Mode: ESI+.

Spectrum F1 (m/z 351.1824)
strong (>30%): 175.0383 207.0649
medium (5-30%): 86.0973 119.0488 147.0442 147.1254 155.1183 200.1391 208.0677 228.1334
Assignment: By mass alone: 155.1183 C8H15N2O+, 86.0973 C5H12N+. No confident formula. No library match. Retention time: 3.0 min.

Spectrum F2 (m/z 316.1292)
strong (>30%): 211.0867 [C13H11N2O+] 239.0814 [C14H11N2O2+ loss of C2H7NO2] 283.1062
medium (5-30%): 130.0646 [C9H8N+] 132.0798 [C9H10N+] 146.0589 [C9H8NO+] 185.0716 [C11H9N2O+] 188.0705 [C11H10NO2+] 212.0914 284.1139
Assignment: Ion formula probably C16H18N3O4+. Confidence 0.70. Retention time: 3.5 min.
Candidates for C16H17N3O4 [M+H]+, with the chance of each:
  PyroGlu-Trp, O=C1CCC(C(=O)NC(Cc2c[nH]c3ccccc23)C(=O)O)N1 (0.21)
  something else (0.79)

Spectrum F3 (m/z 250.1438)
strong (>30%): 147.0443 [C9H7O2+] 191.0699 [C11H11O3+ loss of C3H9N]
medium (5-30%): 148.0464 192.0719
weak (<5%): 119.0476
Assignment: [M]+ of C14H20NO3; probably 4-Coumaroylcholine, C[N+](C)(C)CCOC(=O)C=Cc1ccc(O)cc1 or a near isomer. Likely class: Cinnamic acids and derivatives. Confidence 0.79. Retention time: 1.9 min.
Candidates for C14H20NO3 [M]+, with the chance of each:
  4-Coumaroylcholine, C[N+](C)(C)CCOC(=O)C=Cc1ccc(O)cc1 (0.31)
  something else (0.69)

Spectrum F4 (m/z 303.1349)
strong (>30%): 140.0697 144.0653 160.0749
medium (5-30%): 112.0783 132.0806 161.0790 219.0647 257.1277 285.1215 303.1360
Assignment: Ranked ion formulas (unconfirmed): C16H19N2O4+, score 0.75. The first would be C16H18N2O4 as [M+H]+. If C16H19N2O4+: fragment formulas: 285.1215 C16H17N2O3+, 257.1277 C15H17N2O2+, 219.0647 C12H11O4+, 160.0749 C10H10NO+, 144.0653 C6H10NO3+, 140.0697 C7H10NO2+, 132.0806 C9H10N+. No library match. Retention time: 1.1 min.

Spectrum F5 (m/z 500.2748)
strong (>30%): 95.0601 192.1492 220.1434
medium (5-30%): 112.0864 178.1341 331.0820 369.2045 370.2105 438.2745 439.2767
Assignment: By mass alone: 112.0864 C5H10N3+, 95.0601 C5H7N2+. Ranked ion formulas (unconfirmed): C27H38N3O6+, score 0.14. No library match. Retention time: 5.1 min.

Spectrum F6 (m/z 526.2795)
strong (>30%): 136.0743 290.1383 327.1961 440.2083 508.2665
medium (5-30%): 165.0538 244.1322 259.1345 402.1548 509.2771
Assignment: Precursor loses H2O to 508.2665. No confident formula. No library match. Retention time: 6.4 min.

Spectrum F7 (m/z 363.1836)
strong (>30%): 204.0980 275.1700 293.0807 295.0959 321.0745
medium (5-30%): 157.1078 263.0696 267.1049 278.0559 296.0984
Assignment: By mass alone: 157.1078 C6H13N4O+. No confident formula. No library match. Retention time: 3.4 min.

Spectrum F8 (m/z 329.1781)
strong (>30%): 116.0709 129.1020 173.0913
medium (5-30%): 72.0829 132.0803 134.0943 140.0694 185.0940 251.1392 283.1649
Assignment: By mass alone: 173.0913 C7H13N2O3+, 132.0803 C9H10N+, 116.0709 C5H10NO2+. No confident formula. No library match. Retention time: 0.7 min.

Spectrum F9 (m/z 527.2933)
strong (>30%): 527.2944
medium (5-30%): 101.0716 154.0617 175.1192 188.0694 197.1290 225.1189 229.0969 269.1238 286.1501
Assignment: By mass alone: 101.0716 C4H9N2O+. No confident formula. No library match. Retention time: 1.0 min.

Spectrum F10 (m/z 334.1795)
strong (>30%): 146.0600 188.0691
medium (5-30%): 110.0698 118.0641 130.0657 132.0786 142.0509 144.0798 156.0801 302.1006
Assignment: By mass alone: 156.0801 C11H10N+, 144.0798 C10H10N+, 130.0657 C9H8N+. Possible markers: 130.0657 (indole methylene). No confident formula. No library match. Retention time: 1.0 min.

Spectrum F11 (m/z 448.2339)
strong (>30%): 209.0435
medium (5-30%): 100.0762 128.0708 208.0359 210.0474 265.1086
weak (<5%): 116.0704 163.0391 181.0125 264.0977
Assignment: By mass alone: 128.0708 C6H10NO2+, 100.0762 C5H10NO+. No confident formula. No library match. Retention time: 5.1 min.

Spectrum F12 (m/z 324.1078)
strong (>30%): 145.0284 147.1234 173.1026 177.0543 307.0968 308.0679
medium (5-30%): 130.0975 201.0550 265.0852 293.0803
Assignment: Ion formula probably C15H18NO7+. Much of the strong signal is not assigned to this ion. Retention time: 3.3 min.

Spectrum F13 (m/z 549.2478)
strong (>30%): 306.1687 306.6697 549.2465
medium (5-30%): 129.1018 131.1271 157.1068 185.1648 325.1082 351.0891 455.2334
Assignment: No confident formula. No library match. Retention time: 3.2 min.

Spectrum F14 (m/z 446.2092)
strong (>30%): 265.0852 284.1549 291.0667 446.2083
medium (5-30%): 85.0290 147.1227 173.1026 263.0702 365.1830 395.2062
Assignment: Precursor loses C6H10O5 to 284.1549. By mass alone: 147.1227 C5H15N4O+, 85.0290 C4H5O2+. No confident formula. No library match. Retention time: 3.1 min.

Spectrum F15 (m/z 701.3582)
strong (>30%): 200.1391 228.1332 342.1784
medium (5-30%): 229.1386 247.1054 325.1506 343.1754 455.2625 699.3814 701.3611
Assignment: No confident formula. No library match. Retention time: 3.0 min.

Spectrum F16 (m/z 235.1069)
strong (>30%): 130.0640 [C9H8N+] 146.0587 158.0590 [C10H8NO+ loss of C2H7NO2]
medium (5-30%): 120.0788 131.0672 132.0439 [C8H6NO+] 147.0630 159.0615
weak (<5%): 128.0473 190.1257
Assignment: [M+H]+ of C12H14N2O3; best candidate, uncertain: Bacilsubteramide A, CC(=O)NCCC1(O)C(=O)Nc2ccccc21. Confidence 0.64. Retention time: 1.0 min.
Candidates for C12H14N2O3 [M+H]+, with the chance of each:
  Bacilsubteramide A, CC(=O)NCCC1(O)C(=O)Nc2ccccc21 (0.64)
  something else (0.36)

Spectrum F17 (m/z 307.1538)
strong (>30%): 167.0330 [C8H7O4+]
medium (5-30%): 139.0391 [C7H7O3+] 168.0386 223.0955 [C12H15O4+ loss of C5H8O]
weak (<5%): 141.1225
Assignment: Ion formula probably C17H23O5+. Confidence 0.51. Retention time: 7.9 min.

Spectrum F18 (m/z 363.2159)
strong (>30%): 175.0744 [C11H11O2+] 203.0703 [C12H11O3+] 217.1222 [C14H17O2+] 235.1320 [C14H19O3+] 241.1208 259.1315 [C16H19O3+] 269.1162 311.1626 [C20H23O3+ loss of CH8O2] 329.1734 [C20H25O4+ loss of CH6O]
medium (5-30%): 193.0854 [C11H13O3+]
Assignment: Likely formula C21H30O5 ([M+H]+, ion C21H31O5+). Confidence 0.84. Retention time: 5.5 min.
Candidates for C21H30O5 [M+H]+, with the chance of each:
  Isohumulone, CC(C)=CCC(=O)C1(O)C(O)=C(C(=O)CC(C)C)C(=O)C1CC=C(C)C (0.28)
  CC(C)C(=O)C1=C(O)C2(C)CC3C(CC(C(C)(C)O)C3(C)C)(C1=O)C2=O (0.09)
  CCC(C)C(=O)C1=C(O)C(O)(C(=O)CC=C(C)C)C(CC=C(C)C)C1=O (0.05)
  CC(C)=CCC12CC(C(C)(C)O)C(C)(C(=O)C(C(=O)C(C)C)=C1O)C2=O (0.04)
  something else (0.54)

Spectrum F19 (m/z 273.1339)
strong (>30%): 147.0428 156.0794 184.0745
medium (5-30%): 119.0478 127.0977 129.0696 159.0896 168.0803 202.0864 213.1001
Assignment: No confident formula. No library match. Retention time: 1.6 min.

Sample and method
Source given for the study: food metagenome
Mass spectrometer: maXis
Study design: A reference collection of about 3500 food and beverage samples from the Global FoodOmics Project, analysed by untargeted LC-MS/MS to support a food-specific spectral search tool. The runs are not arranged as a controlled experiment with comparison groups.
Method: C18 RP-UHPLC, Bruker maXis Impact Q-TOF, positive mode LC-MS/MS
Extract: ethanol
Material: food and beverage
Dataset: Global Foodomics dataset 3500
Repository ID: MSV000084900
